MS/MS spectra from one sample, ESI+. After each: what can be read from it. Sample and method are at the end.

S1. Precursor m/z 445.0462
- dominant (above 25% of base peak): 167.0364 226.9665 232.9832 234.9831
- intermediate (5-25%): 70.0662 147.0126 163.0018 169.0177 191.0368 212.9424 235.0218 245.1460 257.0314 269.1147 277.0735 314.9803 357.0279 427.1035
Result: By mass alone: 70.0662 C4H8N+. Tentative formulas, best first: C15H17N4O8S2+ 0.13. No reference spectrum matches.

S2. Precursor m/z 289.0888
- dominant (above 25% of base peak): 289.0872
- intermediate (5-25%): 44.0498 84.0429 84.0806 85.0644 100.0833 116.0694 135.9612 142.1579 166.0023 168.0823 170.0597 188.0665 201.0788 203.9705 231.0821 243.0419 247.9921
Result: By mass alone: 116.0694 C5H10NO2+, 84.0806 C5H10N+, 44.0498 C2H6N+. Formula: undetermined. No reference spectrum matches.

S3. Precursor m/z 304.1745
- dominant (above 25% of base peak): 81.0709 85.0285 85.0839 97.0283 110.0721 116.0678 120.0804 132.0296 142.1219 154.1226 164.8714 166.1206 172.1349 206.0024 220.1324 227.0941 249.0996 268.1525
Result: Losses from the precursor: 2 H2O to 268.1525, C6H10O5 to 142.1219. Tentative formulas, best first: C14H26NO6+ 0.74. The first would be C14H25NO6 as [M+H]+. Assuming C14H26NO6+: fragment formulas: 268.1525 C14H22NO4+, 220.1324 C13H18NO2+, 154.1226 C9H16NO+, 142.1219 C8H16NO+, 132.0296 C4H6NO4+, 120.0804 C8H10N+, 97.0283 C5H5O2+, 85.0285 C4H5O2+, 81.0709 C6H9+. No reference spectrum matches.

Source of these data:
Organism: Homo sapiens
MS platform: 6545 Q-TOF LC/MS
Study: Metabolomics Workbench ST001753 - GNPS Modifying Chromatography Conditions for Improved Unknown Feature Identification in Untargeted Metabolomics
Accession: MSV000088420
